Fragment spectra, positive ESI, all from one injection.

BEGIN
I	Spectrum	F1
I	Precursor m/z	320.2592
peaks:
91.0541;100 = C7H7+,
123.8558;5,
228.1965;29 = C13H26NO2+ (C7H8 lost),
320.2601;23 = C20H34NO2+ (precursor)
END
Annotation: Composition C20H34NO2+; not identified further. Estimated probability 0.99. RT 283 s.
Possible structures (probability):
  CC1CC(C)(C)OC(C(C)(C)C[N+](C)(C)Cc2ccccc2)O1 as [M]+ (0.28)
  benzyl N-dodecylcarbamate, CCCCCCCCCCCCNC(=O)OCc1ccccc1 as [M+H]+ (0.07)
  benzyl-dimethyl-(2-nonoxy-2-oxoethyl)azanium, CCCCCCCCCOC(=O)C[N+](C)(C)Cc1ccccc1 as [M]+ (0.04)
  not listed (0.61)

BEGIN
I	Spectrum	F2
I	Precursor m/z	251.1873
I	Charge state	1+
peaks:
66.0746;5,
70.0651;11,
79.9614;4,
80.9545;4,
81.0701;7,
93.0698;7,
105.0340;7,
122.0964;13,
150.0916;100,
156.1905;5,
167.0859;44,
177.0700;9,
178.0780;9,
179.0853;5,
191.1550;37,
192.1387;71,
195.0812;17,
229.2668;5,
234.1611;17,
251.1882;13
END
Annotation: Neutral losses: NH3 to 234.1611. Small ions: 150.0916 C9H12NO+, 122.0964 C8H12N+, 70.0651 C4H8N+. RT 285 s.

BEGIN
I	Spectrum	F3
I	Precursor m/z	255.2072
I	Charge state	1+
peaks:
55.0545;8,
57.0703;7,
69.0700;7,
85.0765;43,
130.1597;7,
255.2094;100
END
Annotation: Tentative formulas, best first: C14H27N2O2+ 0.73. If C14H27N2O2+: fragment formulas: 130.1597 C8H20N+, 85.0765 C4H9N2+, 69.0700 C5H9+, 57.0703 C4H9+, 55.0545 C4H7+. RT 288 s.

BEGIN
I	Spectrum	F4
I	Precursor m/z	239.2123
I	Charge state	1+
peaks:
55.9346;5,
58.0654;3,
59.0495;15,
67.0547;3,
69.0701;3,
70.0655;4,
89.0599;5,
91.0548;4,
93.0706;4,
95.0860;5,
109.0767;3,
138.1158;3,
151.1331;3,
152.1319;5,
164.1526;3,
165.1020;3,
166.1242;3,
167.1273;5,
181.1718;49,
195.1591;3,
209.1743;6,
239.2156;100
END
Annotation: Small ions: 95.0860 C7H11+, 70.0655 C4H8N+, 69.0701 C5H9+, 67.0547 C5H7+, 59.0495 C3H7O+, 58.0654 C3H8N+. RT 292 s.

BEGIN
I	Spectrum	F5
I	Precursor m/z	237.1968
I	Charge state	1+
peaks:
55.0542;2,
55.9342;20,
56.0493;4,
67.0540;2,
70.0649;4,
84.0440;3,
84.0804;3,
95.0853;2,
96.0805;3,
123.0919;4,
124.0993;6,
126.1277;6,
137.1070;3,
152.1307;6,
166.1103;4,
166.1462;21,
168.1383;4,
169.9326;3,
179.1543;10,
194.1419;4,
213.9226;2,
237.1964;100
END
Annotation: Small ions: 168.1383 C10H18NO+, 137.1070 C8H13N2+, 126.1277 C8H16N+, 123.0919 C7H11N2+, 96.0805 C6H10N+, 95.0853 C7H11+, 84.0804 C5H10N+, 84.0440 C4H6NO+, 70.0649 C4H8N+, 67.0540 C5H7+, 56.0493 C3H6N+, 55.0542 C4H7+. RT 301 s.

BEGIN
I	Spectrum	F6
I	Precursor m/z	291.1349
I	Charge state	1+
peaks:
87.0881;5,
94.0652;12 = C6H8N+,
130.0653;73 = C9H8N+,
132.0446;76 = C8H6NO+,
146.0602;20 = C9H8NO+,
157.0764;37 = C10H9N2+,
158.0603;100 = C10H8NO+,
158.0966;9 = C11H12N+,
172.1124;9 = C12H14N+,
174.0555;14 = C10H8NO2+,
175.0869;43 = C10H11N2O+,
180.1749;19,
184.1126;9 = C13H14N+,
186.0793;7,
202.0508;8,
219.0774;49,
229.1348;11,
246.2288;6
END
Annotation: Best ion formula, uncertain: C15H19N2O4+. A better scan would help confirm this. Estimated probability 0.75. RT 302 s.

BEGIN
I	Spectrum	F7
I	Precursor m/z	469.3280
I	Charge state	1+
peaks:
102.0913;100 = C5H12NO+,
120.9326;4,
123.1171;18 = C9H15+,
128.1077;5 = C7H14NO+,
168.1387;6 = C10H18NO+,
322.0327;5,
402.1690;5,
462.0821;5,
469.3294;23 = C25H45N2O6+ (precursor)
END
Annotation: Best ion formula, uncertain: C25H45N2O6+. Estimated probability 0.52. RT 304 s.

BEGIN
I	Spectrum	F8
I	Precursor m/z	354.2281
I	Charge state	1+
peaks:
76.0756;30 = C3H10NO+,
86.0600;6 = C4H8NO+,
107.0492;44 = C7H7O+,
112.1121;17 = C7H14N+,
128.1071;4 = C7H14NO+,
130.1228;100 = C7H16NO+,
149.0963;7 = C10H13O+,
159.0808;4 = C11H11O+,
177.0917;27 = C11H13O2+,
216.1392;12,
234.1500;15,
336.2193;5,
354.2286;6 = C19H32NO5+ (precursor)
END
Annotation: Likely formula C19H31NO5 ([M+H]+, ion C19H32NO5+). Estimated probability 0.86. RT 311 s.

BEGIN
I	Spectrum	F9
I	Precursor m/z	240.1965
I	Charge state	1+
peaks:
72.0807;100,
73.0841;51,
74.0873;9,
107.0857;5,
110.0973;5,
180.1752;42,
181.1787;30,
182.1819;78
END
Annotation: Best ion formula, uncertain: C14H26NO2+. Much of the strong signal is not assigned to this ion. RT 315 s.

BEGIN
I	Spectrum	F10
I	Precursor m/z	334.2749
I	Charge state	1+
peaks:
91.0548;100 = C7H7+,
110.0969;4 = C7H12N+,
242.2138;19,
334.2787;18
END
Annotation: Likely formula C21H36NO2 ([M]+, ion C21H36NO2+). Estimated probability 0.77. RT 319 s.
Possible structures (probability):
  benzyl-(2-decoxy-2-oxoethyl)-dimethylazanium, CCCCCCCCCCOC(=O)C[N+](C)(C)Cc1ccccc1 as [M]+ (0.40)
  benzyl N-tridecylcarbamate, CCCCCCCCCCCCCNC(=O)OCc1ccccc1 as [M+H]+ (0.21)
  benzyl-dimethyl-(3-nonoxy-3-oxopropyl)azanium, CCCCCCCCCOC(=O)CC[N+](C)(C)Cc1ccccc1 as [M]+ (0.05)
  not listed (0.34)

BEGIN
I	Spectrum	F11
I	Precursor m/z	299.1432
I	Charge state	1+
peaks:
72.0808;9 = C4H10N+,
79.0542;10 = C6H7+,
82.0287;11 = C4H4NO+,
85.0106;14 = C4H5S+,
91.0542;14 = C7H7+,
97.0106;17 = C5H5S+,
97.0397;6 = C4H5N2O+,
105.0699;43 = C8H9+,
109.0648;6 = C7H9O+,
121.0648;33 = C8H9O+,
123.0263;46 = C7H7S+,
125.0420;21 = C7H9S+,
130.0684;7 = C6H12NS+,
133.0648;7 = C9H9O+,
139.0576;25 = C8H11S+,
151.0868;14 = C8H11N2O+,
166.0686;8 = C9H12NS+,
167.0526;29 = C9H11OS+,
227.0850;18 = C10H15N2O2S+ (C4H8O lost),
238.1263;14 = C13H20NOS+ (CH3NO2 lost),
281.1320;100 = C14H21N2O2S+ (H2O lost),
299.1425;15 = C14H23N2O3S+ (precursor)
END
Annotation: Likely formula C14H22N2O3S ([M+H]+, ion C14H23N2O3S+). Estimated probability 0.85. RT 324 s.

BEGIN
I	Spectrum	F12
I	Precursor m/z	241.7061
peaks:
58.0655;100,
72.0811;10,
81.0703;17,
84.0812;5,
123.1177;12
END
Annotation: Not annotated. RT 325 s.

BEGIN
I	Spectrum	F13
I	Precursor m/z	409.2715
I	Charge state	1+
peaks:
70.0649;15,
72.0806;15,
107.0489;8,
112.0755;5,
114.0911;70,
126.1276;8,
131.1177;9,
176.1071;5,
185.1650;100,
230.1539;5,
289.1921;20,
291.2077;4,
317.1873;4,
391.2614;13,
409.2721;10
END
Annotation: Tentative formulas, best first: C22H37N2O5+ 0.44. Small ions: 131.1177 C6H15N2O+, 126.1276 C8H16N+, 114.0911 C6H12NO+, 107.0489 C7H7O+, 72.0806 C4H10N+, 70.0649 C4H8N+. RT 332 s.

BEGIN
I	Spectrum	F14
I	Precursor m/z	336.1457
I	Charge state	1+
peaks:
134.0601;24 = C8H8NO+,
152.0707;100 = C8H10NO2+,
170.0813;24 = C8H12NO3+
END
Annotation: Best ion formula, uncertain: C17H22NO6+. Estimated probability 0.58. RT 334 s.

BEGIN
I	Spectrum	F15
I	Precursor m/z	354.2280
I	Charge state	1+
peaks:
70.0651;4 = C4H8N+,
76.0756;11 = C3H10NO+,
86.0600;18 = C4H8NO+,
107.0492;21 = C7H7O+,
112.1120;15 = C7H14N+,
128.1072;6 = C7H14NO+,
130.1227;100 = C7H16NO+,
159.0812;5 = C11H11O+,
174.0923;6,
175.0998;6,
177.0918;6 = C11H13O2+,
205.0866;4,
216.1390;29,
234.1498;39,
336.2186;14
END
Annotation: Likely formula C19H31NO5 ([M+H]+, ion C19H32NO5+). Estimated probability 0.86. RT 339 s.

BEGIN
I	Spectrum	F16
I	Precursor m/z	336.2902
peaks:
82.6329;4,
91.0541;100 = C7H7+,
244.2282;22,
336.2910;25 = C21H38NO2+ (precursor)
END
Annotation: Composition C21H38NO2+; not identified further. Estimated probability 0.99. RT 340 s.

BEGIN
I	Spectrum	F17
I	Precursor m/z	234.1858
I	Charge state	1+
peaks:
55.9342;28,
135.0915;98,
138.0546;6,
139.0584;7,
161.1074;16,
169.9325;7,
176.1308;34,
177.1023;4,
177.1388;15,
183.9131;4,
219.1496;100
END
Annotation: Best ion formula, uncertain: C15H24NO+. Much of the strong signal is not assigned to this ion. RT 341 s.

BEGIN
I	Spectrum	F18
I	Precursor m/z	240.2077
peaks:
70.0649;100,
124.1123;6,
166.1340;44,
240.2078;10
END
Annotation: Tentative formulas, best first: C13H26N3O+ 0.81. If right, neutral C13H25N3O, [M+H]+. If C13H26N3O+: fragments: 166.1340 C9H16N3+, 124.1123 C8H14N+, 70.0649 C4H8N+. RT 365 s.

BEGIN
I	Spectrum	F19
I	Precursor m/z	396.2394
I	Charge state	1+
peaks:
68.0683;4,
72.0807;100 = C4H10N+,
101.0596;4 = C5H9O2+,
107.0492;60 = C7H7O+,
118.0863;47 = C5H12NO2+,
126.1278;14 = C8H16N+,
149.0968;13 = C10H13O+,
159.0804;7 = C11H11O+,
172.1337;62 = C9H18NO2+,
175.0999;32 = C11H13NO+•,
176.1069;6 = C11H14NO+,
177.0916;54 = C11H13O2+,
187.0765;7,
205.0865;6 = C12H13O3+,
230.1549;16,
248.1660;5,
276.1610;29,
332.2220;4 = C20H30NO3+ (CH2O2 + H2O lost),
378.2298;9
END
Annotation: Best ion formula, uncertain: C21H34NO6+. Estimated probability 0.64. RT 367 s.

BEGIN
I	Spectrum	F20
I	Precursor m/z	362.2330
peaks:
91.0542;77 = C7H7+,
126.1278;11 = C8H16N+,
138.1279;100 = C9H16N+,
254.2486;5,
270.2440;20
END
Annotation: Best ion formula, uncertain: C21H32NO4+. Estimated probability 0.75. RT 368 s.

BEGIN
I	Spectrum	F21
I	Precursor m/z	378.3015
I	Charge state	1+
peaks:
91.0539;100 = C7H7+,
286.2382;28 = C16H32NO3+ (C7H8 lost),
378.3010;45 = C23H40NO3+ (precursor)
END
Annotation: Likely formula C23H40NO3 ([M]+, ion C23H40NO3+). Estimated probability 0.71. RT 373 s.
Possible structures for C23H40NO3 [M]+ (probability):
  C[N+](C)(CCCCCCCCCCCCC(O)C(=O)O)Cc1ccccc1 (in silico) (0.15)
  not listed (0.85)

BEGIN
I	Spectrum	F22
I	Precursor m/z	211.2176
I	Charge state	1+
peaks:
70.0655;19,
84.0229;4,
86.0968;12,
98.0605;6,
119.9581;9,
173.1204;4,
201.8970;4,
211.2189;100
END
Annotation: Small ions: 86.0968 C5H12N+, 70.0655 C4H8N+. RT 399 s.

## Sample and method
Source: Escherichia coli
Instrument: Orbitrap ID-X
Study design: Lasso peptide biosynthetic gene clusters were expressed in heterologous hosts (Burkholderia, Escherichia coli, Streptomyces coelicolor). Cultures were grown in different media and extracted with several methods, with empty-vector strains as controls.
Run details: method: Orbitrap ID-X LC-MS/MS; genotype: empty vector control; extract: butanol
Dataset: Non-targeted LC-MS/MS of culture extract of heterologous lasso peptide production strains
